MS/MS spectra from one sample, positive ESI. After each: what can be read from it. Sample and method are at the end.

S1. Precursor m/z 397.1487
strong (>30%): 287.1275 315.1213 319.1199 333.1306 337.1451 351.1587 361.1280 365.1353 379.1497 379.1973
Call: Tentative composition C19H25O9+. Another ion of the same compound would help confirm this. Eluted at 243 s.

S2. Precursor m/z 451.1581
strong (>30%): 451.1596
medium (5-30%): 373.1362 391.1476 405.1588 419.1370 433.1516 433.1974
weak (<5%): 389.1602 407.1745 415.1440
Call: Tentative composition C22H27O10+. This scan alone may not settle the call. Eluted at 250 s.

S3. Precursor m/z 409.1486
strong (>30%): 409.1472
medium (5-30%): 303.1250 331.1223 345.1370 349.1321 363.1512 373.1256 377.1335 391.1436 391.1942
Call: Tentative composition C20H25O9+. Eluted at 251 s.

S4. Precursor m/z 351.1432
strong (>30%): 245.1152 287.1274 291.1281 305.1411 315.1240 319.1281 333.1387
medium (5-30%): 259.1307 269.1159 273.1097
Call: Likely formula C18H22O7 ([M+H]+, ion C18H23O7+). Eluted at 251 s.

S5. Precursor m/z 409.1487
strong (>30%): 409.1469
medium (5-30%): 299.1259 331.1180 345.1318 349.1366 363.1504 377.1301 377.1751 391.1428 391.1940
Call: Tentative composition C20H25O9+. Eluted at 253 s.

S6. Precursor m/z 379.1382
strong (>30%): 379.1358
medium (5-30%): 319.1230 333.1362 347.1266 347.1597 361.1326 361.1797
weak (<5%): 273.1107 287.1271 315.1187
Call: Tentative composition C19H23O8+. This scan alone may not settle the call. Eluted at 255 s.

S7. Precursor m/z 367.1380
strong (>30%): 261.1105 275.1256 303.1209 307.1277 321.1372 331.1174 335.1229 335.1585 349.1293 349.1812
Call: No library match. No confident formula. Mass differences fit 2 H2O to 331.1174, CH2O2 + H2O to 303.1209. Eluted at 256 s.

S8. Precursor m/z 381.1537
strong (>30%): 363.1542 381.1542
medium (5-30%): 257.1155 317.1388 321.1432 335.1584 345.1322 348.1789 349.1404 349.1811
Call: Composition C19H25O8+; not identified further. This scan alone may not settle the call. Eluted at 258 s.

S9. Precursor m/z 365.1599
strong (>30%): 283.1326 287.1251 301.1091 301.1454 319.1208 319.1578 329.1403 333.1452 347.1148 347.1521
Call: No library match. No confident formula. Eluted at 262 s.

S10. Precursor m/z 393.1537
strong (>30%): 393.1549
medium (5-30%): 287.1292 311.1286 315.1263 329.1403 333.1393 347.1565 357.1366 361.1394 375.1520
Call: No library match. No confident formula. Eluted at 263 s.

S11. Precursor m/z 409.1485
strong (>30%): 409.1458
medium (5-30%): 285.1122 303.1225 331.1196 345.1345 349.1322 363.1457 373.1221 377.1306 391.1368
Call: Composition C20H25O9+; not identified further. This scan alone may not settle the call. Eluted at 263 s.

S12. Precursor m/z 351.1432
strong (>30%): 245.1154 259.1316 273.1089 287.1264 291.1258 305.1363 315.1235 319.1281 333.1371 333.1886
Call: Likely formula C18H22O7 ([M+H]+, ion C18H23O7+). Eluted at 264 s.

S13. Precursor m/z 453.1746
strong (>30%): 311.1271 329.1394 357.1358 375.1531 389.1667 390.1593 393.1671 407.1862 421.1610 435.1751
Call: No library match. No confident formula. Eluted at 264 s.

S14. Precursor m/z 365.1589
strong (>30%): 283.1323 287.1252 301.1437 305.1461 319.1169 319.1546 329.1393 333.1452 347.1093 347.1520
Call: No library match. No confident formula. Mass differences fit C2H6O to 319.1169. Eluted at 266 s.

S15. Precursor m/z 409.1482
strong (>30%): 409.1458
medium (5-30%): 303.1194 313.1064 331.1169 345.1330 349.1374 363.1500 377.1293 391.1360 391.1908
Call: Tentative composition C20H25O9+. Eluted at 267 s.

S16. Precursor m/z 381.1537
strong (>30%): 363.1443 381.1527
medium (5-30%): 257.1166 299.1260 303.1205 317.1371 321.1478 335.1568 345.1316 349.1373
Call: Likely formula C19H24O8 ([M+H]+, ion C19H25O8+). Eluted at 272 s.
Peak formulas, by exact mass: 257.1166 = C16H17O3+; 299.1260 = C18H19O4+ (loss of CH6O4); 303.1205 = C17H19O5+ (loss of C2H6O3); 317.1371 = C18H21O5+ (loss of CH2O2 + H2O); 345.1316 = C19H21O6+ (loss of 2 H2O); 381.1527 = C19H25O8+ precursor

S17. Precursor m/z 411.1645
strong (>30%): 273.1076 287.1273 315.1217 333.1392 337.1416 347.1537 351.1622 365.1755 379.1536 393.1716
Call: Tentative composition C20H27O9+. This scan alone may not settle the call. Eluted at 273 s.

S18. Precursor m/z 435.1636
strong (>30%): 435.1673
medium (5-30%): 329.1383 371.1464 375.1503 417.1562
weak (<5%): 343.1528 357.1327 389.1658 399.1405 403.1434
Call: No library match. No confident formula. Mass differences fit CH2O2 + H2O to 371.1464. Eluted at 274 s.

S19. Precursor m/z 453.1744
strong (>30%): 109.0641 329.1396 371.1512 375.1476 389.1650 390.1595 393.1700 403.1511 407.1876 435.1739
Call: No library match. No confident formula. Small ions: 109.0641 C7H9O+. Eluted at 274 s.

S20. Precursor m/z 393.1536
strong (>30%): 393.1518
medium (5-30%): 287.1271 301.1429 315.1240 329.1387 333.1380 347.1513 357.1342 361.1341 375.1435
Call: Likely formula C20H24O8 ([M+H]+, ion C20H25O8+). Eluted at 275 s.

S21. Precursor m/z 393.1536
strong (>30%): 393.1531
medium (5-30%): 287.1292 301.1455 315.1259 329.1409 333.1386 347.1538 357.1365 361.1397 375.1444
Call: Composition C20H25O8+; not identified further. This scan alone may not settle the call. Eluted at 277 s.

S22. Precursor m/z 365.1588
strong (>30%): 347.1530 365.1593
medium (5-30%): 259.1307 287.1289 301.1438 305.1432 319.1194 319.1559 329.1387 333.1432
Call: Composition C19H25O7+; not identified further. This scan alone may not settle the call. Eluted at 278 s.

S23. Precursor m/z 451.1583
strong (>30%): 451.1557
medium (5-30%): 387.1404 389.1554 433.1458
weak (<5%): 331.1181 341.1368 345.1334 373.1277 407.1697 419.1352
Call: Composition C22H27O10+; not identified further. Eluted at 280 s.

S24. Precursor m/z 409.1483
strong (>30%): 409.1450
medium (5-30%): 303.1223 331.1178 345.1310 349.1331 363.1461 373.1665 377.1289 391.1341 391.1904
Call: Tentative composition C20H25O9+. Eluted at 281 s.

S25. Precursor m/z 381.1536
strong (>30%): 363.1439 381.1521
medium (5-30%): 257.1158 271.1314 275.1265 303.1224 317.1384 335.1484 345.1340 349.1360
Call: Likely formula C19H24O8 ([M+H]+, ion C19H25O8+). Eluted at 283 s.

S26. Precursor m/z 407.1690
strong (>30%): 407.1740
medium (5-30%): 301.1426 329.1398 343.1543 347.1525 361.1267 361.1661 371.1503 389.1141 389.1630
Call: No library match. No confident formula. Mass differences fit C2H6O to 361.1267. Eluted at 283 s.

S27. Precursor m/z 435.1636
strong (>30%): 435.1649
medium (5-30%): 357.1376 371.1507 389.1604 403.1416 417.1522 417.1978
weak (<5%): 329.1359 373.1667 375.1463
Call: Composition C22H27O9+; not identified further. This scan alone may not settle the call. Eluted at 286 s.

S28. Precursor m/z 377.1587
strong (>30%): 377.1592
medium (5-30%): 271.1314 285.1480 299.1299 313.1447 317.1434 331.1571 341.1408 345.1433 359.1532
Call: Tentative composition C20H25O7+. This scan alone may not settle the call. Eluted at 286 s.

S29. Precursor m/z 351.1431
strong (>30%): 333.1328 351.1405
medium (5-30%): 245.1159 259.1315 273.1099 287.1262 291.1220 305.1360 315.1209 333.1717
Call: Likely formula C18H22O7 ([M+H]+, ion C18H23O7+). Eluted at 287 s.
Peak formulas, by exact mass: 245.1159 = C15H17O3+; 259.1315 = C16H19O3+ (loss of C2H4O4); 273.1099 = C16H17O4+ (loss of C2H6O3); 287.1262 = C17H19O4+ (loss of CH2O2 + H2O); 291.1220 = C16H19O5+ (loss of C2H4O2); 305.1360 = C17H21O5+ (loss of CH2O2); 315.1209 = C18H19O5+ (loss of 2 H2O); 351.1405 = C18H23O7+ precursor

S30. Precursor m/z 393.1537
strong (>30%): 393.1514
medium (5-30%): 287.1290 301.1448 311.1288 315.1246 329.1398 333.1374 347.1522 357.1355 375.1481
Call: Composition C20H25O8+; not identified further. This scan alone may not settle the call. Eluted at 287 s.

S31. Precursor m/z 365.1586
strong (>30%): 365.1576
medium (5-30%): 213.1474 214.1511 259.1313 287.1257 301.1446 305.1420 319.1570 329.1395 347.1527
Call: Likely formula C19H24O7 ([M+H]+, ion C19H25O7+). Eluted at 288 s.

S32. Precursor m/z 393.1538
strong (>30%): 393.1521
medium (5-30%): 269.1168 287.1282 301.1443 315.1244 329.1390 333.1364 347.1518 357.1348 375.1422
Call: Composition C20H25O8+; not identified further. This scan alone may not settle the call. Eluted at 289 s.

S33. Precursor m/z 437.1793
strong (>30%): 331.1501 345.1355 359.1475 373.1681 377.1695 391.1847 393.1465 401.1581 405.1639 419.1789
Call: Tentative composition C22H29O9+. Another ion of the same compound would help confirm this. Eluted at 290 s.

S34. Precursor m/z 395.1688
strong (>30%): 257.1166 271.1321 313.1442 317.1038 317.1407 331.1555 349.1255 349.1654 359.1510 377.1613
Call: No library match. No confident formula. Mass differences fit C2H6O to 349.1255. Eluted at 293 s.

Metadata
Source given for the study: environmental samples
Acquired on: Q Exactive
Study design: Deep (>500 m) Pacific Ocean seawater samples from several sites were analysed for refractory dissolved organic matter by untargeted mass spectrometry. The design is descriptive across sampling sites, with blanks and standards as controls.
Material: deep seawater dissolved organic matter
Setting: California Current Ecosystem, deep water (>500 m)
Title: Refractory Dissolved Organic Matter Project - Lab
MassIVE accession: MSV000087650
